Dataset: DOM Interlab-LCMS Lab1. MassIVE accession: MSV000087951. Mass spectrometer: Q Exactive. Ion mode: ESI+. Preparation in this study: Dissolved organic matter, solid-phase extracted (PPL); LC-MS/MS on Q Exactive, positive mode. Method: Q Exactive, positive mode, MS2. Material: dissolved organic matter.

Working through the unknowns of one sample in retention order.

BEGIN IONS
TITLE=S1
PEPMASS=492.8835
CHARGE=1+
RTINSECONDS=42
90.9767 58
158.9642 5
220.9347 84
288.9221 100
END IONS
Reads as inorganic or metal-containing ion.

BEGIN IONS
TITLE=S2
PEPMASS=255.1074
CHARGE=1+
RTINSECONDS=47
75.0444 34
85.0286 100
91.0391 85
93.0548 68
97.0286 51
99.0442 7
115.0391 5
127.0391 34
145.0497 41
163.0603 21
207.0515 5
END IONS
[M+H]+ of C9H18O8; a weak lead is OCC(O)COC1OC(CO)C(O)C(O)C1O or something close to it.
Assigned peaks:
  m/z 163.0603 C6H11O5+ (loss of C3H8O3)
  m/z 145.0497 C6H9O4+
  m/z 127.0391 C6H7O3+
  m/z 115.0391 C5H7O3+
  m/z 99.0442 C5H7O2+
  m/z 97.0286 C5H5O2+
  m/z 93.0548 C3H9O3+
  m/z 91.0391 C3H7O3+
  m/z 85.0286 C4H5O2+
  m/z 75.0444 C3H7O2+
Possible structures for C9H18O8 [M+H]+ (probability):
  0.52 OCC(O)COC1OC(CO)C(O)C(O)C1O
  0.23 2-(alpha-galactosyl)glycerol, OCC(CO)OC1OC(CO)C(O)C(O)C1O
  0.03 OCC(O)COC1(O)COC(C(O)CO)C1O
  0.22 other

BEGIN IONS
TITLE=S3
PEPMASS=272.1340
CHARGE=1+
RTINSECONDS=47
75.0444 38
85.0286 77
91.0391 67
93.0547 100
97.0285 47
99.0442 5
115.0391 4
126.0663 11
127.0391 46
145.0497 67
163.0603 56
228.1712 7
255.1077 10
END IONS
[M+NH4]+ of C9H18O8; a weak lead is 2-(alpha-galactosyl)glycerol, OCC(CO)OC1OC(CO)C(O)C(O)C1O or something close to it. Likely class: Glycerolipids.
Assigned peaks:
  m/z 255.1077 C9H19O8+ (loss of NH3)
  m/z 163.0603 C6H11O5+
  m/z 145.0497 C6H9O4+
  m/z 127.0391 C6H7O3+
  m/z 115.0391 C5H7O3+
  m/z 99.0442 C5H7O2+
  m/z 97.0285 C5H5O2+
  m/z 93.0547 C3H9O3+
  m/z 91.0391 C3H7O3+
  m/z 85.0286 C4H5O2+
  m/z 75.0444 C3H7O2+
Possible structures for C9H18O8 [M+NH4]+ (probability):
  0.60 2-(alpha-galactosyl)glycerol, OCC(CO)OC1OC(CO)C(O)C(O)C1O
  0.19 OCC(O)COC1OC(CO)C(O)C(O)C1O
  0.21 other

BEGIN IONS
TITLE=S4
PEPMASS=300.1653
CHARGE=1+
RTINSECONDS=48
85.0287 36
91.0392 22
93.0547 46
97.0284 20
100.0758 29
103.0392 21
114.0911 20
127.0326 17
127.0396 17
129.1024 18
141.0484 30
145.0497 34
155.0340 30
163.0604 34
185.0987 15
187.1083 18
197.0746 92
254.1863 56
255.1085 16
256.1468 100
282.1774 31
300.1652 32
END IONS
Neutral losses: C2H7N to 255.1085. Low-mass fragments fit 129.1024 C6H13N2O+, 127.0396 C6H7O3+, 100.0758 C5H10NO+, 97.0284 C5H5O2+, 93.0547 C3H9O3+, 91.0392 C3H7O3+, 85.0287 C4H5O2+.

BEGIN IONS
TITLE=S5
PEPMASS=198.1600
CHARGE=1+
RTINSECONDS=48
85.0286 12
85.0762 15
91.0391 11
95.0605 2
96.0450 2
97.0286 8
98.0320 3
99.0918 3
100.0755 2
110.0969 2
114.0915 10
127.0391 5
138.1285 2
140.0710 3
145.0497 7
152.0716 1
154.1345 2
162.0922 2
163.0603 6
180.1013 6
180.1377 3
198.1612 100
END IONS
Low-mass fragments fit 154.1345 C8H16N3+, 114.0915 C6H12NO+, 110.0969 C7H12N+, 100.0755 C5H10NO+, 99.0918 C5H11N2+, 96.0450 C5H6NO+, 95.0605 C5H7N2+, 85.0762 C4H9N2+.

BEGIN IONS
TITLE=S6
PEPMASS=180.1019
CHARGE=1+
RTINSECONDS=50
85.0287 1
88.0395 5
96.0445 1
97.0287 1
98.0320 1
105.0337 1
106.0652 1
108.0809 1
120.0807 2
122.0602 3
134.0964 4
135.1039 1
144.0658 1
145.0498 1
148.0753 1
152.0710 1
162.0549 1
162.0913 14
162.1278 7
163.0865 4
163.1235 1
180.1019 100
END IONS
C10H14NO2+; most likely C10H13NO2 as [M+H]+. No structure assigned.
Assigned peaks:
  m/z 180.1019 C10H14NO2+ precursor
  m/z 162.0913 C10H12NO+ (loss of H2O)
  m/z 152.0710 C8H10NO2+ (loss of C2H4)
  m/z 148.0753 C9H10NO+ (loss of CH4O)
  m/z 134.0964 C9H12N+ (loss of CH2O2)
  m/z 122.0602 C7H8NO+ (loss of C3H6O)
  m/z 120.0807 C8H10N+ (loss of C2H4O2)
  m/z 108.0809 C7H10N+ (loss of C3H4O2)
  m/z 106.0652 C7H8N+ (loss of C3H6O2)
  m/z 105.0337 C7H5O+ (loss of C3H9NO)
  m/z 97.0287 C5H5O2+ (loss of C5H9N)
  m/z 96.0445 C5H6NO+ (loss of C5H8O)
  m/z 88.0395 C3H6NO2+ (loss of C7H8)
  m/z 85.0287 C4H5O2+ (loss of C6H9N)

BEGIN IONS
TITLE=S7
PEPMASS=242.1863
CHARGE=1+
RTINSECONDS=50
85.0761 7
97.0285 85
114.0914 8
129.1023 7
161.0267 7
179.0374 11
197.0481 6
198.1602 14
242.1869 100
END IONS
Low-mass fragments fit 129.1023 C6H13N2O+, 114.0914 C6H12NO+, 97.0285 C5H5O2+, 85.0761 C4H9N2+. Candidate ion formulas, none certain: C12H24N3O2+ 0.41.

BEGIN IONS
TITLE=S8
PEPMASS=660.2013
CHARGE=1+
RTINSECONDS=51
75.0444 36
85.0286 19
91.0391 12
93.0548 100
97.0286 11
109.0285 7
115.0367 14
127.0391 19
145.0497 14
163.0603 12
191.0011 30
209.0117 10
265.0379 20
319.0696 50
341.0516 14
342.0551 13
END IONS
Low-mass fragments fit 163.0603 C6H11O5+, 145.0497 C6H9O4+, 127.0391 C6H7O3+, 109.0285 C6H5O2+, 97.0286 C5H5O2+, 93.0548 C3H9O3+, 91.0391 C3H7O3+, 85.0286 C4H5O2+, 75.0444 C3H7O2+.

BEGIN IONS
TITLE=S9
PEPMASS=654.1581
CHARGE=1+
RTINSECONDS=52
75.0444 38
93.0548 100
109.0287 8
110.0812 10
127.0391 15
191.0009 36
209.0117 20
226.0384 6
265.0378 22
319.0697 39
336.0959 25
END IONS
C18H40NO20S2+; most likely C9H18O10S as [2M+NH4]+. No structure assigned. Likely class: Glycerolipids. This ion alone may not settle the call.
Assigned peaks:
  m/z 336.0959 C9H22NO10S+
  m/z 319.0697 C9H19O10S+
  m/z 265.0378 C9H13O7S+
  m/z 226.0384 C6H12NO6S+
  m/z 209.0117 C6H9O6S+
  m/z 191.0009 C6H7O5S+
  m/z 127.0391 C6H7O3+
  m/z 109.0287 C6H5O2+
  m/z 93.0548 C3H9O3+
  m/z 75.0444 C3H7O2+

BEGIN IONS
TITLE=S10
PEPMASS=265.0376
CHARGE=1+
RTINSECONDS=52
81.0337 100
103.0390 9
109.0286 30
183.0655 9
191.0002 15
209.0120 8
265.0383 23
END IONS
Tentative composition C9H13O7S+.
Assigned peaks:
  m/z 265.0383 C9H13O7S+ precursor
  m/z 209.0120 C6H9O6S+ (loss of C3H4O)
  m/z 191.0002 C6H7O5S+ (loss of C3H6O2)
  m/z 183.0655 C9H11O4+ (loss of H2O3S)
  m/z 109.0286 C6H5O2+
  m/z 103.0390 C4H7O3+
  m/z 81.0337 C5H5O+

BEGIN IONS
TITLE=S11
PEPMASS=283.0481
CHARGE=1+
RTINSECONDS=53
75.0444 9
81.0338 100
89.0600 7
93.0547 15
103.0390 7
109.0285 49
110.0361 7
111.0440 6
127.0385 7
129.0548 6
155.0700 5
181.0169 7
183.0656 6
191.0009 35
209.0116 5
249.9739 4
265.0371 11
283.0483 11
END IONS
Neutral losses: H2O to 265.0371. Candidate ion formulas, none certain: C9H15O8S+ 0.54; C12H12ClN2O4+ 0.43. Under C9H15O8S+: peaks explained: 265.0371 C9H13O7S+, 209.0116 C6H9O6S+, 191.0009 C6H7O5S+, 183.0656 C9H11O4+, 181.0169 C5H9O5S+, 155.0700 C8H11O3+, 129.0548 C6H9O3+, 127.0385 C6H7O3+, 111.0440 C6H7O2+, 109.0285 C6H5O2+, 103.0390 C4H7O3+, 93.0547 C3H9O3+, 89.0600 C4H9O2+, 81.0338 C5H5O+, 75.0444 C3H7O2+.

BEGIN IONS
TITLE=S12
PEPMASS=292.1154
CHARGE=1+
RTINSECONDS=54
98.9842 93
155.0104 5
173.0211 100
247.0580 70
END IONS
Neutral losses: C2H7N to 247.0580. Candidate ion formulas, none certain: C8H23NO8P+ 0.71; C13H19NNaO5+ 0.21. Under C8H23NO8P+: fragment formulas: 247.0580 C6H16O8P+, 173.0211 C3H10O6P+, 155.0104 C3H8O5P+, 98.9842 H4O4P+.

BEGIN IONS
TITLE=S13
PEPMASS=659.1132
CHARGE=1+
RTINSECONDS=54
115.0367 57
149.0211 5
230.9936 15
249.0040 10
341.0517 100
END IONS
Tentative composition C18H36NaO20S2+.
Assigned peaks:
  m/z 115.0367 C3H8NaO3+

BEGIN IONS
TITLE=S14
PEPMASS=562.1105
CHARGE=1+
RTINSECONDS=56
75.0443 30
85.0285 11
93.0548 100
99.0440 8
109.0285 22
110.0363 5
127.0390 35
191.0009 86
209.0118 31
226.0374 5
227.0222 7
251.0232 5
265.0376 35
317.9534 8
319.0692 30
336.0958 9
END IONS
Low-mass fragments fit 127.0390 C6H7O3+, 109.0285 C6H5O2+, 99.0440 C5H7O2+, 93.0548 C3H9O3+, 85.0285 C4H5O2+, 75.0443 C3H7O2+.

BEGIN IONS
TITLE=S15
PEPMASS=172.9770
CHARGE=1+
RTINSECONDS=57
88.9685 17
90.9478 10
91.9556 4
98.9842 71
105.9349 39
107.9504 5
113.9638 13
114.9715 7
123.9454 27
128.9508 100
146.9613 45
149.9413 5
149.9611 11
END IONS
Reads as inorganic or metal-containing ion.
